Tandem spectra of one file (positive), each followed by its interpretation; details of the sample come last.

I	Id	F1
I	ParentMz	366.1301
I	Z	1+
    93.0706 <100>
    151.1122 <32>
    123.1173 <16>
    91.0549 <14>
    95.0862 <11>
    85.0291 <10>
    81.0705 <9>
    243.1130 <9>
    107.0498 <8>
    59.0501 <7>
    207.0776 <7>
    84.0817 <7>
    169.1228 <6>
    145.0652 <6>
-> Ranked ion formulas (unconfirmed): C16H20N3O7+ (score 0.67, explains 78%). If right, neutral C16H19N3O7, [M+H]+. If C16H20N3O7+: fragments: 207.0776 C10H11N2O3+, 169.1228 C10H17O2+, 151.1122 C10H15O+, 145.0652 C10H9O+, 123.1173 C9H15+, 107.0498 C7H7O+, 95.0862 C7H11+, 93.0706 C7H9+, 91.0549 C7H7+, 85.0291 C4H5O2+, 84.0817 C5H10N+, 81.0705 C6H9+, 59.0501 C3H7O+. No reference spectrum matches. Observed at 7.3 min.

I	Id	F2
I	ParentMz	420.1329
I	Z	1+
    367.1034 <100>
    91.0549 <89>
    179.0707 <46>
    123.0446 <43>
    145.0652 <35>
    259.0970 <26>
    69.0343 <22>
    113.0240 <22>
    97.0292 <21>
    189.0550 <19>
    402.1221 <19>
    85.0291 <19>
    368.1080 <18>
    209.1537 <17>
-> Fragments with one fitting formula: 145.0652 C10H9O+, 123.0446 C7H7O2+, 113.0240 C5H5O3+, 97.0292 C5H5O2+, 91.0549 C7H7+, 85.0291 C4H5O2+, 69.0343 C4H5O+. Often a marker: 91.0549 (benzyl or tropylium); isomers are possible. No confident formula. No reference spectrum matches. Observed at 7.3 min.

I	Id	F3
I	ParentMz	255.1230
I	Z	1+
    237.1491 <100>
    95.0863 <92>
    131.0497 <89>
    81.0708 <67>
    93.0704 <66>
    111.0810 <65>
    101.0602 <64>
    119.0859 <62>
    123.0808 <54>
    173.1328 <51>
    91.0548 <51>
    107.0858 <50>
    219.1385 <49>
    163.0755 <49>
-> Mass differences fit C5H8O4 to 123.0808, C6H10O5 to 93.0704. Fragments with one fitting formula: 123.0808 C8H11O+, 119.0859 C9H11+, 111.0810 C7H11O+, 107.0858 C8H11+, 101.0602 C5H9O2+, 95.0863 C7H11+, 93.0704 C7H9+, 91.0548 C7H7+. Often a marker: 91.0548 (benzyl or tropylium); isomers are possible. No confident formula. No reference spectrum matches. Observed at 7.3 min.

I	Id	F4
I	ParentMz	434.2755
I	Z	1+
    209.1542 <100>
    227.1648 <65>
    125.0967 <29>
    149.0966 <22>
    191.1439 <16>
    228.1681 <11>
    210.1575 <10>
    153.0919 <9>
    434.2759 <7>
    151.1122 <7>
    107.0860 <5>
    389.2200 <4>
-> Ion C21H40NO8+, likely [M+NH4]+ of C21H36O8; structure open. (p = 0.80). Observed at 7.3 min.
Fragment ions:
  m/z 107.0860 C8H11+
  m/z 125.0967 C8H13O+
  m/z 149.0966 C10H13O+
  m/z 151.1122 C10H15O+
  m/z 153.0919 C9H13O2+
  m/z 191.1439 C13H19O+
  m/z 209.1542 C13H21O2+
  m/z 227.1648 C13H23O3+
  m/z 434.2759 C21H40NO8+ precursor

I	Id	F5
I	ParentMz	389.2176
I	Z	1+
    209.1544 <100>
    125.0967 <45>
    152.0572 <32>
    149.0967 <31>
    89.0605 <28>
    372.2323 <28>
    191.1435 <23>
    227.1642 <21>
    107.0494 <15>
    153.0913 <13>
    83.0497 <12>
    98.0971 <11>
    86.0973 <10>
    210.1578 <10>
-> Mass differences fit C6H10O5 to 227.1642, C6H12O6 to 209.1544. Fragments with one fitting formula: 149.0967 C10H13O+, 125.0967 C8H13O+, 107.0494 C7H7O+, 98.0971 C6H12N+, 89.0605 C4H9O2+, 86.0973 C5H12N+, 83.0497 C5H7O+. Often a marker: 89.0605 (polyethylene glycol unit); isomers are possible. No confident formula. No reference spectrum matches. Observed at 7.3 min.

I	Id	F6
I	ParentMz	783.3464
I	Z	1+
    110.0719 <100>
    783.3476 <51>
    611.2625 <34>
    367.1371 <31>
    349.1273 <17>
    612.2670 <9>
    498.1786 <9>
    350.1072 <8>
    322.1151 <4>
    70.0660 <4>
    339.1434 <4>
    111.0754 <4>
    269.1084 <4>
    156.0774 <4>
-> Best ion formula, uncertain: C32H51N10O11S+. (p = 0.79). Observed at 7.3 min.
Fragment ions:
  m/z 70.0660 C4H8N+
  m/z 110.0719 C5H8N3+
  m/z 611.2625 C25H39N8O8S+
  m/z 783.3476 C32H51N10O11S+ precursor

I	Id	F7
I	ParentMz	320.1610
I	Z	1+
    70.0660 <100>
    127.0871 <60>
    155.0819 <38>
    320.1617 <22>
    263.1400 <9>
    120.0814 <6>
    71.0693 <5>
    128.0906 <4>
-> Likely Gly-Pro-Phe, NCC(=O)N1CCCC1C(=O)NC(Cc1ccccc1)C(=O)O or a close isomer (C16H21N3O4, [M+H]+). Class: Polypeptides. (p = 0.78). Observed at 7.3 min.
Fragment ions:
  m/z 70.0660 C4H8N+
  m/z 120.0814 C8H10N+
  m/z 127.0871 C6H11N2O+
  m/z 155.0819 C7H11N2O2+
  m/z 263.1400 C14H19N2O3+ (C2H3NO lost)
  m/z 320.1617 C16H22N3O4+ precursor
Possible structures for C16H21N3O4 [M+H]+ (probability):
  0.78 Gly-Pro-Phe, NCC(=O)N1CCCC1C(=O)NC(Cc1ccccc1)C(=O)O
  0.22 other

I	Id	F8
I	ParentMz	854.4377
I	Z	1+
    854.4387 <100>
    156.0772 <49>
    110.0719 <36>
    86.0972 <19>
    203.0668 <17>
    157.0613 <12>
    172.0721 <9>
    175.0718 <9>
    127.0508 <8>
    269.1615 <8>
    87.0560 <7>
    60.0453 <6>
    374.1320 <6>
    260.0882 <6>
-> Best ion formula, uncertain: C36H60N11O13+. (p = 0.58). Observed at 7.3 min.
Fragment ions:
  m/z 60.0453 C2H6NO+
  m/z 86.0972 C5H12N+
  m/z 87.0560 C3H7N2O+
  m/z 110.0719 C5H8N3+
  m/z 127.0508 C5H7N2O2+
  m/z 156.0772 C6H10N3O2+
  m/z 157.0613 C6H9N2O3+
  m/z 172.0721 C6H10N3O3+
  m/z 175.0718 C6H11N2O4+
  m/z 203.0668 C7H11N2O5+
  m/z 260.0882 C9H14N3O6+
  m/z 854.4387 C36H60N11O13+ precursor

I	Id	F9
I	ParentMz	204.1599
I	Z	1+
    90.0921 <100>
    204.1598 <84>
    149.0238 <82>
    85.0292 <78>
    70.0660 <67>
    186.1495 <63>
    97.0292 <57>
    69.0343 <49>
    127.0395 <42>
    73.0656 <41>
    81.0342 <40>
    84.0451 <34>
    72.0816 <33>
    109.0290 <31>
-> [M+H]+ of C10H21NO3; a weak lead is 6-hydroxy-N-(4-hydroxybutyl)hexanamide, O=C(CCCCCO)NCCCCO or something close to it. (p = 0.51). Observed at 7.3 min.
Fragment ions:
  m/z 69.0343 C4H5O+
  m/z 70.0660 C4H8N+
  m/z 72.0816 C4H10N+
  m/z 73.0656 C4H9O+
  m/z 81.0342 C5H5O+
  m/z 84.0451 C4H6NO+
  m/z 85.0292 C4H5O2+
  m/z 90.0921 C4H12NO+
  m/z 97.0292 C5H5O2+
  m/z 186.1495 C10H20NO2+ (H2O lost)
  m/z 204.1598 C10H22NO3+ precursor
Possible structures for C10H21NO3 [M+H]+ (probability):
  0.46 6-hydroxy-N-(4-hydroxybutyl)hexanamide, O=C(CCCCCO)NCCCCO
  0.54 other

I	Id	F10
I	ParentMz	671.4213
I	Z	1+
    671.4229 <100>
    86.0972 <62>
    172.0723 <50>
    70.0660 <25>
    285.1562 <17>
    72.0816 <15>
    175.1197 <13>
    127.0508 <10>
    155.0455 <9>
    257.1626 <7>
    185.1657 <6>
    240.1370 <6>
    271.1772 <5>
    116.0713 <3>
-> Fragments with one fitting formula: 172.0723 C6H10N3O3+, 155.0455 C6H7N2O3+, 127.0508 C5H7N2O2+, 86.0972 C5H12N+, 72.0816 C4H10N+, 70.0660 C4H8N+. Often a marker: 86.0972 (leucine or isoleucine immonium), 70.0660 (proline immonium); isomers are possible. No confident formula. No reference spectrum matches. Observed at 7.3 min.

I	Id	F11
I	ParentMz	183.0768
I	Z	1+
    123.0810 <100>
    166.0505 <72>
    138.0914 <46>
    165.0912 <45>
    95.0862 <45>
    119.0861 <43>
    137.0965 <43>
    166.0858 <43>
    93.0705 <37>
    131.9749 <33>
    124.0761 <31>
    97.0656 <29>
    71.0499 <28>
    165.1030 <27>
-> Best ion formula, uncertain: C8H11N2O3+. Observed at 7.3 min.

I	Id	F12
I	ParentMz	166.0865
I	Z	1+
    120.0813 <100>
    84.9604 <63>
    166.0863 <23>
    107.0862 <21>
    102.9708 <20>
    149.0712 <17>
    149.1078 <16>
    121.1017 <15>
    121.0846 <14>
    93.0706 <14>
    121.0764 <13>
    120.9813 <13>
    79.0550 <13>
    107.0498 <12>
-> The ion is C9H12NO2+. May be an in-source fragment. Observed at 7.4 min.

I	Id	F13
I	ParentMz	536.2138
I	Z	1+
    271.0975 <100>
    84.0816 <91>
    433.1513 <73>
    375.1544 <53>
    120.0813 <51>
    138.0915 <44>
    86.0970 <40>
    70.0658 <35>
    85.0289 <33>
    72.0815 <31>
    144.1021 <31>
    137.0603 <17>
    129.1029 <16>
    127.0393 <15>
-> Best ion formula, uncertain: C26H34NO11+. (p = 0.65). Observed at 7.4 min.
Fragment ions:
  m/z 85.0289 C4H5O2+
  m/z 127.0393 C6H7O3+
  m/z 137.0603 C8H9O2+
  m/z 271.0975 C16H15O4+
  m/z 375.1544 C16H25NO9+•
  m/z 433.1513 C22H25O9+

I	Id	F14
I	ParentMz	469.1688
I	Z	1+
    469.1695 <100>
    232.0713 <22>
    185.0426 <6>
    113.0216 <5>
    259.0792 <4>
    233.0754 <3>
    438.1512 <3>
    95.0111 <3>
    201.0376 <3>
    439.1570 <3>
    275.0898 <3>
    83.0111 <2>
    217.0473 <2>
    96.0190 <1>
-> [M+Na]+ of C20H30O11; a weak lead is COc1cc(C=CCO)cc(OC)c1OC(CO)COC1OC(CO)C(O)C(O)C1O or something close to it. Class: Organooxygen compounds. (p = 0.65). Observed at 7.4 min.
Fragment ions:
  m/z 83.0111 C2H4NaO2+
  m/z 95.0111 C3H4NaO2+
  m/z 113.0216 C3H6NaO3+
  m/z 185.0426 C6H10NaO5+
  m/z 201.0376 C6H10NaO6+
  m/z 217.0473 C10H10NaO4+
  m/z 232.0713 C11H13NaO4+•
  m/z 259.0792 C9H16NaO7+
  m/z 275.0898 C13H16NaO5+
  m/z 438.1512 C19H27NaO10+•
  m/z 469.1695 C20H30NaO11+ precursor
Possible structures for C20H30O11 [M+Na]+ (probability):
  0.65 COc1cc(C=CCO)cc(OC)c1OC(CO)COC1OC(CO)C(O)C(O)C1O
  0.35 other

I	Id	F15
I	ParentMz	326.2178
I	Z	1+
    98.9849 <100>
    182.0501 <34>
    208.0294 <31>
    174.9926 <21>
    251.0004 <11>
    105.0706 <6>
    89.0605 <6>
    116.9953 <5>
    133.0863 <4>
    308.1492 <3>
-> Fragments with one fitting formula: 105.0706 C8H9+, 89.0605 C4H9O2+. No confident formula. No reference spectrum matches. Observed at 7.4 min.

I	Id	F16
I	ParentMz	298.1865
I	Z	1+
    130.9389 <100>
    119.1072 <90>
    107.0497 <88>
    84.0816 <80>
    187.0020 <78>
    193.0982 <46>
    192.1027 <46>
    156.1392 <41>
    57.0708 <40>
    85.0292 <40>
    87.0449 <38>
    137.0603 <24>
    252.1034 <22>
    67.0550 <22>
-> Fragments with one fitting formula: 119.1072 C6H15O2+, 87.0449 C4H7O2+, 85.0292 C4H5O2+, 84.0816 C5H10N+, 67.0550 C5H7+. Often a marker: 84.0816 (lysine or pipecolate immonium); isomers are possible. No confident formula. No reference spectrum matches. Observed at 7.4 min.

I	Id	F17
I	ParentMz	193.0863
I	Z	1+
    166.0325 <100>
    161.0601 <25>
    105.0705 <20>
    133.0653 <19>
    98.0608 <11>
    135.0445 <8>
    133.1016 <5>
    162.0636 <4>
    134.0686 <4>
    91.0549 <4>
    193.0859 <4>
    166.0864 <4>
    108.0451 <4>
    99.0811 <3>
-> Best ion formula, uncertain: C11H13O3+. This spectrum alone may not be enough to confirm it. Much of the strong signal is not assigned to this ion. Observed at 7.4 min.

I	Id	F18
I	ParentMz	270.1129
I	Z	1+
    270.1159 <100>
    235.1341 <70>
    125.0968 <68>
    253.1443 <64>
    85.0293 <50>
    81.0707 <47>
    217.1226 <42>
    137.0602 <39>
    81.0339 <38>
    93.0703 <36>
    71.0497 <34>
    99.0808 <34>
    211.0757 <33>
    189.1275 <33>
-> Fragments with one fitting formula: 99.0808 C6H11O+, 93.0703 C7H9+, 85.0293 C4H5O2+, 81.0707 C6H9+, 81.0339 C5H5O+, 71.0497 C4H7O+. No confident formula. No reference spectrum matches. Observed at 7.4 min.

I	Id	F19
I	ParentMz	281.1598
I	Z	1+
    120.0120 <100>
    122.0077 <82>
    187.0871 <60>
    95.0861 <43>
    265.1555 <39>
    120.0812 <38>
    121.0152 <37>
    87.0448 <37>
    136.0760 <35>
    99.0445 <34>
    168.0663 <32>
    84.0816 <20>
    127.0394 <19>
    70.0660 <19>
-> Fragments with one fitting formula: 168.0663 C8H10NO3+, 136.0760 C8H10NO+, 120.0812 C8H10N+, 87.0448 C4H7O2+, 84.0816 C5H10N+, 70.0660 C4H8N+. Often a marker: 136.0760 (tyrosine immonium), 120.0812 (phenylalanine immonium), 84.0816 (lysine or pipecolate immonium); isomers are possible. No confident formula. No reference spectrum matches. Observed at 7.4 min.

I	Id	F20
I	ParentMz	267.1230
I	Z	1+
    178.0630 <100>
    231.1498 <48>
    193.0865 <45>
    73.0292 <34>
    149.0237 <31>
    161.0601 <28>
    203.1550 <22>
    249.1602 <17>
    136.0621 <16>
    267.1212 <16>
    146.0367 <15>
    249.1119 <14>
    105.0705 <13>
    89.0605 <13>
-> Ion C14H19O5+, likely [M+H]+ of C14H18O5; structure open. (p = 0.87). Observed at 7.4 min.
Fragment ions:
  m/z 73.0292 C3H5O2+
  m/z 89.0605 C4H9O2+
  m/z 105.0705 C8H9+
  m/z 146.0367 C9H6O2+•
  m/z 149.0237 C8H5O3+
  m/z 161.0601 C10H9O2+
  m/z 178.0630 C10H10O3+•
  m/z 193.0865 C11H13O3+ (C3H6O2 lost)
  m/z 267.1212 C14H19O5+ precursor

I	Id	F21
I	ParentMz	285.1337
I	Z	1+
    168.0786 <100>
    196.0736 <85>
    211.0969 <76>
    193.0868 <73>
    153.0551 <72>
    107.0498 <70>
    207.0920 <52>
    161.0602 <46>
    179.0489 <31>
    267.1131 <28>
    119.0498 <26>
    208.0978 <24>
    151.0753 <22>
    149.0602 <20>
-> Fragments with one fitting formula: 153.0551 C8H9O3+, 107.0498 C7H7O+. No confident formula. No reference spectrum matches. Observed at 7.4 min.

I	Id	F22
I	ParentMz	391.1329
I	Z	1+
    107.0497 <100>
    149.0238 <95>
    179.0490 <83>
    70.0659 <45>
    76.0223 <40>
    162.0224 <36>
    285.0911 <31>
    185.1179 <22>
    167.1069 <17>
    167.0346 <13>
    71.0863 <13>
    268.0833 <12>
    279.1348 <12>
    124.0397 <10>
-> Ion C19H23N2O5S+, likely [M+H]+ of C19H22N2O5S; structure open. Class: Carboxylic acids and derivatives. A better scan would help confirm this. (p = 0.75). Observed at 7.4 min.
Fragment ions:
  m/z 70.0659 C4H8N+
  m/z 71.0863 C5H11+
  m/z 76.0223 C2H6NS+
  m/z 107.0497 C7H7O+
  m/z 124.0397 C6H6NO2+
  m/z 149.0238 C8H5O3+
  m/z 162.0224 C5H8NO3S+
  m/z 167.0346 C8H7O4+
  m/z 167.1069 C10H15O2+
  m/z 179.0490 C5H11N2O3S+
  m/z 185.1179 C10H17O3+
  m/z 279.1348 C14H19N2O4+
  m/z 285.0911 C12H17N2O4S+

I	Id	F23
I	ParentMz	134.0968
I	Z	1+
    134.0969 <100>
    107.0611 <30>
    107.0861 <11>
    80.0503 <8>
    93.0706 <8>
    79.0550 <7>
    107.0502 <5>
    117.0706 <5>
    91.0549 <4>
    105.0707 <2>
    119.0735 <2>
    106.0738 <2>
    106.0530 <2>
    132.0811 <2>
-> The ion is C9H12N+. (p = 0.99). Observed at 7.4 min.
Fragment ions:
  m/z 79.0550 C6H7+ (C3H5N lost)
  m/z 80.0503 C5H6N+ (C4H6 lost)
  m/z 91.0549 C7H7+ (C2H5N lost)
  m/z 93.0706 C7H9+ (C2H3N lost)
  m/z 105.0707 C8H9+ (CH3N lost)
  m/z 107.0861 C8H11+ (HCN lost)
  m/z 117.0706 C9H9+ (NH3 lost)
  m/z 134.0969 C9H12N+ precursor

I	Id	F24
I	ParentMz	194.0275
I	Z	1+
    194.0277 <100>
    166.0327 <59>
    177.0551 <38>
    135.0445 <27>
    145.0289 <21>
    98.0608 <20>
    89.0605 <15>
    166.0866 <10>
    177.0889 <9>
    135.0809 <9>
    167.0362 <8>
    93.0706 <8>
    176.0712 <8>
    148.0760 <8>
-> Mass differences fit CO to 166.0327. No confident formula. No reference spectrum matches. Observed at 7.4 min.

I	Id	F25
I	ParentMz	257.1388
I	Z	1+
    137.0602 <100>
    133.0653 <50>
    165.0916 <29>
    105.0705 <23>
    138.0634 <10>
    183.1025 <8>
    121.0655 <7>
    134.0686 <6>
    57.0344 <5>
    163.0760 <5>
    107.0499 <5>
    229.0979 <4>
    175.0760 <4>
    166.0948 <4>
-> [M+H]+ of C13H20O5; best candidate, uncertain: 2-[4-(3-Hydroxypropyl)-2-methoxyphenoxy]-1,3-propanediol, COc1cc(CCCO)ccc1OC(CO)CO. Class: Phenol ethers. (p = 0.63). Observed at 7.4 min.
Fragment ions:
  m/z 57.0344 C3H5O+
  m/z 105.0705 C8H9+
  m/z 107.0499 C7H7O+
  m/z 121.0655 C8H9O+
  m/z 133.0653 C9H9O+
  m/z 137.0602 C8H9O2+
  m/z 163.0760 C10H11O2+ (C3H10O3 lost)
  m/z 165.0916 C10H13O2+ (C3H8O3 lost)
  m/z 175.0760 C11H11O2+ (C2H10O3 lost)
  m/z 183.1025 C10H15O3+ (C3H6O2 lost)
Possible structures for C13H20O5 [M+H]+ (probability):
  0.63 2-[4-(3-Hydroxypropyl)-2-methoxyphenoxy]-1,3-propanediol, COc1cc(CCCO)ccc1OC(CO)CO
  0.37 other

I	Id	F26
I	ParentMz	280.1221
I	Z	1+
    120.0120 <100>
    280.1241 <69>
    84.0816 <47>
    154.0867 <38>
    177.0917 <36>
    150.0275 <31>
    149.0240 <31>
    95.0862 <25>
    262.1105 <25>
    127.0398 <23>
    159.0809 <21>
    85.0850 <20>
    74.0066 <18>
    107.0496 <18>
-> Best ion formula, uncertain: C11H22NO5S+. (p = 0.59). Observed at 7.4 min.
Fragment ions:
  m/z 74.0066 C2H4NS+
  m/z 84.0816 C5H10N+
  m/z 95.0862 C7H11+
  m/z 107.0496 C7H7O+
  m/z 120.0120 C3H6NO2S+
  m/z 127.0398 C6H7O3+
  m/z 149.0240 C8H5O3+
  m/z 154.0867 C8H12NO2+
  m/z 177.0917 C11H13O2+
  m/z 280.1241 C11H22NO5S+ precursor

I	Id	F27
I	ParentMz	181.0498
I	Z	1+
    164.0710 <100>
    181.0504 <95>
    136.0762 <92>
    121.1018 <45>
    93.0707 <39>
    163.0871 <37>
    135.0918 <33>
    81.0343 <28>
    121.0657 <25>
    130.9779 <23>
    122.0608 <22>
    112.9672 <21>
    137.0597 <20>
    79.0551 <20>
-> Best ion formula, uncertain: C9H9O4+. May be an in-source fragment. Much of the strong signal is not assigned to this ion. Observed at 7.4 min.

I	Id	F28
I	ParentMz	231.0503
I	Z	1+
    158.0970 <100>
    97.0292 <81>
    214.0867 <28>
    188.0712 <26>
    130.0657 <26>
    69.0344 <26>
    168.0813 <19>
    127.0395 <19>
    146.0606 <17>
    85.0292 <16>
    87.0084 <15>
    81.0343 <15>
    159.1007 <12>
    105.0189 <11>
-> The ion is C9H11O7+. A better scan would help confirm this. Much of the strong signal is not assigned to this ion. Observed at 7.5 min.

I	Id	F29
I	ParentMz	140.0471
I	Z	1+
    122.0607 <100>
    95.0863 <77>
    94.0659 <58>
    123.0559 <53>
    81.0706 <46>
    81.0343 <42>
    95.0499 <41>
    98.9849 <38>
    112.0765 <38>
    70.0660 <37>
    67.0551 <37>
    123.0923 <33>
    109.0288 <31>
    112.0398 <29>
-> Fragments with one fitting formula: 112.0398 C5H6NO2+, 109.0288 C6H5O2+, 95.0499 C6H7O+, 81.0343 C5H5O+. No confident formula. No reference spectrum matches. Observed at 7.5 min.

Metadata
Source: Cyrtopodium glutiniferum
Mass spectrometer: Q Exactive Plus
Preparation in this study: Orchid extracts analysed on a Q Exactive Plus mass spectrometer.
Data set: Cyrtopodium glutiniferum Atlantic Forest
